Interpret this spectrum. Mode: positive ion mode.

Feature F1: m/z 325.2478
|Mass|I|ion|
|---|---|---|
|84.081|149|C5H10N+|
|86.096|1000|C5H12N+|
|91.054|625|C7H7+|
|108.044|161|C6H6NO+|
|142.061|127||
|156.011|343||
|170.092|194||
|233.165|459||
|273.185|120||
|307.186|62||
ID: Ion formula probably C18H33N2O3+. Another ion of the same compound would help confirm this. Elutes at 196 s.

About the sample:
Organism: Homo sapiens
Mass spectrometer: Q Exactive
This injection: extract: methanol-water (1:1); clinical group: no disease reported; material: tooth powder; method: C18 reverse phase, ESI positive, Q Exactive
Study: phase2 1000 teeth
